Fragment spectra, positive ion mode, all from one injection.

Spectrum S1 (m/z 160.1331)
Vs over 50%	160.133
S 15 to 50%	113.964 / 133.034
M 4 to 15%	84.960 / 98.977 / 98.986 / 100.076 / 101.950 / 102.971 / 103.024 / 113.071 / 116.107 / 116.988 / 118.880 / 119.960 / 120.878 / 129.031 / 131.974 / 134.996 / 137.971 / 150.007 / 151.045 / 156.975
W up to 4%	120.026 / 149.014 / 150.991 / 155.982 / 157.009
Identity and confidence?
Ion formula probably C8H18NO2+. Eluted at 22 s.

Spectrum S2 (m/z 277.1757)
Vs over 50%	174.112 [C8H16NO3+] / 277.175 [C12H25N2O5+ (precursor)]
S 15 to 50%	100.076 [C5H10NO+] / 130.086 [C6H12NO2+]
M 4 to 15%	84.045 [C4H6NO+] / 112.076 [C6H10NO+] / 114.092 [C6H12NO+] / 130.050 [C5H8NO3+] / 161.014 / 175.116
W up to 4%	84.082 / 84.961 / 87.045 / 101.080 / 102.056 / 102.093 / 110.073 / 128.072 / 131.090 / 132.103 / 143.003 / 149.025 / 149.077 / 173.082 / 223.016 / 241.085 / 255.020 / 260.122
Identity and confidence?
Likely formula C12H24N2O5 ([M+H]+, ion C12H25N2O5+). Likely class: Oxazinanes. A better scan would help confirm this. Estimated probability 0.81. Eluted at 23 s.
Candidates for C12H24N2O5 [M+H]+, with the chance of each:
- [O-][N+]1(CCOCC[N+]2([O-])CCOCC2)CCOCC1 (in silico) 12%
- 4-[2-(2-morpholin-4-yloxyethoxy)ethoxy]morpholine, C(CON1CCOCC1)OCCON1CCOCC1 3%
- not listed 85%

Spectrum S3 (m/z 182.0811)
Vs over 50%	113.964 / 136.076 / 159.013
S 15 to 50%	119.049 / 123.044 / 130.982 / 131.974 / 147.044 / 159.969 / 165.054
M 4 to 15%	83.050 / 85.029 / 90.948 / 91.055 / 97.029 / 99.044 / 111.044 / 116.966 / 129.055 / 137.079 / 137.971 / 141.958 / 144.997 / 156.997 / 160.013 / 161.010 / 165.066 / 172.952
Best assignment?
The ion is C9H12NO3+. Much of the strong signal is not assigned to this ion. Eluted at 22 s.

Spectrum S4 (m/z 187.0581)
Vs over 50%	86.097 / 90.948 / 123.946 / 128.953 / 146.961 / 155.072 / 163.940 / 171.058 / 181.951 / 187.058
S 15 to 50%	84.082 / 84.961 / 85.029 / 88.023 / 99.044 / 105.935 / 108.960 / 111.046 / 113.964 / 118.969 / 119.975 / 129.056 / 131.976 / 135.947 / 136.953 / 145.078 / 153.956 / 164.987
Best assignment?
Unassigned. Eluted at 30 s.

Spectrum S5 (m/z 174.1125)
Vs over 50%	174.112 [C8H16NO3+ (precursor)]
S 15 to 50%	100.076 [C5H10NO+ loss of C3H6O2] / 114.092 [C6H12NO+ loss of C2H4O2]
M 4 to 15%	84.960 / 100.991 / 115.100 / 116.071 [C5H10NO2+ loss of C3H6O] / 119.002 / 128.951 / 130.097 / 158.092 / 159.076 / 165.007
W up to 4%	87.045 [C4H7O2+ loss of C4H9NO] / 102.971 / 105.935 / 111.044 [C6H7O2+ loss of C2H9NO] / 112.087 / 113.071 / 113.964 / 123.945 / 129.055 [C6H9O3+ loss of C2H7N] / 129.953 / 146.081 [C6H12NO3+ loss of C2H4] / 146.961 / 146.996 / 151.937 / 155.070
Best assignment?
Likely formula C8H15NO3 ([M+H]+, ion C8H16NO3+). Estimated probability 0.85. Eluted at 25 s.

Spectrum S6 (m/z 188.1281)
Vs over 50%	188.128 [C9H18NO3+ (precursor)]
S 15 to 50%	100.076 [C5H10NO+ loss of C4H8O2]
M 4 to 15%	84.081 [C5H10N+] / 114.092 [C6H12NO+ loss of C3H6O2]
W up to 4%	84.046 / 84.960 / 85.029 [C4H5O2+] / 86.097 [C5H12N+] / 88.023 / 97.030 / 99.045 / 100.008 / 115.100 / 116.071 [C5H10NO2+ loss of C4H8O] / 116.108 [C6H14NO+ loss of C3H4O2] / 118.018 / 126.091 [C7H12NO+ loss of C2H6O2] / 130.086 [C6H12NO2+ loss of C3H6O] / 145.076 / 150.007 / 160.097 [C7H14NO3+ loss of C2H4] / 162.010 / 164.985 / 168.018 / 171.057 / 178.005 / 180.018 / 184.015
Which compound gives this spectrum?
Likely formula C9H17NO3 ([M+H]+, ion C9H18NO3+). Estimated probability 0.89. Eluted at 18 s.

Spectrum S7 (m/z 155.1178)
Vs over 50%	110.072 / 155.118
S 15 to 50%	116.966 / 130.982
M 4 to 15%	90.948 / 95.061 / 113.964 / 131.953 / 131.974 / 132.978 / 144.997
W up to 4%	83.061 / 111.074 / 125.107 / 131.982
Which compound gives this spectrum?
Likely formula C8H14N2O ([M+H]+, ion C8H15N2O+). Eluted at 28 s.

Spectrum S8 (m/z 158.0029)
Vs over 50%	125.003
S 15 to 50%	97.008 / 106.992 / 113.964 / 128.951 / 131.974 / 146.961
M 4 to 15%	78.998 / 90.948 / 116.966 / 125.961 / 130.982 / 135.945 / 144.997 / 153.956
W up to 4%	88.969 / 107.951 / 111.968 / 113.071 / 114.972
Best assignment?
Reads as inorganic or metal-containing ion. Estimated probability 0.80. Eluted at 26 s.

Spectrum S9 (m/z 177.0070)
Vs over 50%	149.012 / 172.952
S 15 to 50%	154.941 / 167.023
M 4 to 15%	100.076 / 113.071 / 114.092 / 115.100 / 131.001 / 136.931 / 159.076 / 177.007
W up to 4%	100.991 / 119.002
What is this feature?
Reads as metal adduct ion. Estimated probability 0.88. Eluted at 23 s.

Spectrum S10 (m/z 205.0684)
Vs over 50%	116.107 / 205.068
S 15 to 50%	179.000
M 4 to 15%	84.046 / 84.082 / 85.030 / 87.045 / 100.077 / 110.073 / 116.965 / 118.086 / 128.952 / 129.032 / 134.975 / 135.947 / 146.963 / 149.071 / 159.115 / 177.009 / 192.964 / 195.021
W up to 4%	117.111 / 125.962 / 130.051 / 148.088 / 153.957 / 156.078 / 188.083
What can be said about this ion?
Ion formula probably C6H14NaO6+. A better scan would help confirm this. Much of the strong signal is not assigned to this ion. Eluted at 25 s.

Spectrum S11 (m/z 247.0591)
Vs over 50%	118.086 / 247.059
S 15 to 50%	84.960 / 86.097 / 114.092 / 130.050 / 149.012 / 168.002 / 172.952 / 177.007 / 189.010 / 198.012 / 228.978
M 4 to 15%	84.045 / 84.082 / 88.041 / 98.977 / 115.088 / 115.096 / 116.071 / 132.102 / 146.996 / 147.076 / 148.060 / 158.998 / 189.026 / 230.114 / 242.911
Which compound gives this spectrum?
Fragments with one fitting formula: 130.050 C5H8NO3+, 118.086 C5H12NO2+, 116.071 C5H10NO2+, 86.097 C5H12N+, 84.045 C4H6NO+. Commonly read as 86.097 (leucine or isoleucine immonium), 84.045 (glutamate or glutamine fragment), though other structures fit. Eluted at 21 s.

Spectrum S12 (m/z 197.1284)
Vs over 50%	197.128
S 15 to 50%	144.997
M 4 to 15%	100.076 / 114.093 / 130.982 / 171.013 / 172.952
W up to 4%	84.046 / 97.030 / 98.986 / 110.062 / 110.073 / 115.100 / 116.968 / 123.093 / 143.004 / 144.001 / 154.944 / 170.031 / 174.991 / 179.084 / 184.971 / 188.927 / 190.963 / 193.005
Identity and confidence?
Ion formula probably C10H17N2O2+. A better scan would help confirm this. Eluted at 24 s.

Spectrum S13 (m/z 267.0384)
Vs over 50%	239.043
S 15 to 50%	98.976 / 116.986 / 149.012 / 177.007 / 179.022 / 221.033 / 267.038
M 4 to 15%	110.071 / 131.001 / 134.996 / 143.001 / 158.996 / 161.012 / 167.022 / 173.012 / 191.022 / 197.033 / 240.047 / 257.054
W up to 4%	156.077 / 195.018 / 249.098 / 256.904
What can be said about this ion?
Reads as metal adduct ion. Estimated probability 0.75. Eluted at 20 s.

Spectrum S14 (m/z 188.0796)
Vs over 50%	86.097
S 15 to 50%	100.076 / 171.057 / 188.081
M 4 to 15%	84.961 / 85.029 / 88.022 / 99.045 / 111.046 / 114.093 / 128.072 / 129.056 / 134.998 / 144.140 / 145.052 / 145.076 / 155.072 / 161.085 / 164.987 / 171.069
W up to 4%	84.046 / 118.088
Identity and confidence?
Ion formula probably C8H11N3NaO+. This ion alone may not settle the call. Much of the strong signal is not assigned to this ion. Eluted at 28 s.

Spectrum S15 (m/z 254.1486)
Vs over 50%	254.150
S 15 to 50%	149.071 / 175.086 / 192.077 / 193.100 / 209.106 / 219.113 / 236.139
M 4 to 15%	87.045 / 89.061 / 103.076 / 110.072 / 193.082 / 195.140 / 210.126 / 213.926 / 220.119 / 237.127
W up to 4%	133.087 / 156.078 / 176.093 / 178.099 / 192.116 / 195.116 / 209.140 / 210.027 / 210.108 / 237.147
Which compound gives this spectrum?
Losses from the precursor: H2O to 236.139, H2O + NH3 to 219.113. Ranked ion formulas (unconfirmed): C12H20N3O3+ 0.66. The first would be C12H19N3O3 as [M+H]+. Under C12H20N3O3+: fragments: 236.139 C12H18N3O2+, 219.113 C12H15N2O2+, 192.077 C9H10N3O2+, 175.086 C10H11N2O+, 149.071 C8H9N2O+, 110.072 C5H8N3+, 103.076 C5H11O2+. Eluted at 28 s.

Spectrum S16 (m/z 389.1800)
Vs over 50%	149.023 [C8H5O3+] / 155.070
S 15 to 50%	173.081 [C8H13O4+] / 217.107 [C10H17O5+] / 389.180 [C18H29O9+ (precursor)]
M 4 to 15%	83.051 / 111.046 / 127.075 [C7H11O2+] / 129.056 / 156.076 / 167.034 [C8H7O4+] / 187.147 / 345.159
W up to 4%	159.079 / 176.105 / 261.137 / 340.826
Best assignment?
[M+H]+ of C18H28O9; best candidate, uncertain: 1,4,7,14,17-pentaoxacyclotricosane-8,13,18,23-tetrone, O=C1CCCCC(=O)OCCOC(=O)CCCCC(=O)OCCOCCO1. Estimated probability 0.64. Eluted at 30 s.
Candidates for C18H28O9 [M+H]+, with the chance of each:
- 1,4,7,14,17-pentaoxacyclotricosane-8,13,18,23-tetrone, O=C1CCCCC(=O)OCCOC(=O)CCCCC(=O)OCCOCCO1 64%
- not listed 36%

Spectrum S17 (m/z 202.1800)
Vs over 50%	202.180 [C11H24NO2+ (precursor)]
S 15 to 50%	86.097 [C5H12N+] / 102.092 [C5H12NO+]
W up to 4%	84.045 [C4H6NO+] / 84.082 / 84.961 / 85.030 / 85.066 / 90.056 / 90.949 / 100.077 / 103.096 / 110.073 / 114.056 / 116.072 / 123.118 / 125.963 / 128.953 / 129.104 / 138.056 / 146.119 / 146.963 / 171.065 / 185.071
Best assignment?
Likely formula C11H23NO2 ([M+H]+, ion C11H24NO2+). Estimated probability 0.86. Eluted at 26 s.
Candidates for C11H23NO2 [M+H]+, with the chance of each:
- 4-Hydroxy-1-(2-hydroxyethyl)-2,2,6,6-tetramethylpiperidine, CC1(C)CC(O)CC(C)(C)N1CCO 20%
- not listed 80%

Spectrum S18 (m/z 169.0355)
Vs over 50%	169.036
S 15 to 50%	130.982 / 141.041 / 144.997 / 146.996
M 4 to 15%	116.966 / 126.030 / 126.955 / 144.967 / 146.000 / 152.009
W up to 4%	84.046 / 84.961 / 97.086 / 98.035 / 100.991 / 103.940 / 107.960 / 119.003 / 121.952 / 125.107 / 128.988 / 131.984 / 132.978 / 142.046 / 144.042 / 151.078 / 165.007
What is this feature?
The ion is C5H5N4O3+. Eluted at 25 s.

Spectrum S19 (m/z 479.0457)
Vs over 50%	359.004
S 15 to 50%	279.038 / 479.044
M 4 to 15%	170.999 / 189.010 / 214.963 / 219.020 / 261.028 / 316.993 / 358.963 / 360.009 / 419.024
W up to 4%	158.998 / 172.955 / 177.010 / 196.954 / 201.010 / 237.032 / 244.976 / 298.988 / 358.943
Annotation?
Reads as inorganic or metal-containing ion. A better scan would help confirm this. Estimated probability 0.61. Eluted at 22 s.

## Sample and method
Organism or sample type: Homo sapiens
Acquired on: Q Exactive
Study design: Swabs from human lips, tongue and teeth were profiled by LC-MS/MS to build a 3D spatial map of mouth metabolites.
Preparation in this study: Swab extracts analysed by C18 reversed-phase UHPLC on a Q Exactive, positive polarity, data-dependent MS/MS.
Material: mouth swab
Method: C18 RP-UHPLC, Q Exactive, positive mode
Study: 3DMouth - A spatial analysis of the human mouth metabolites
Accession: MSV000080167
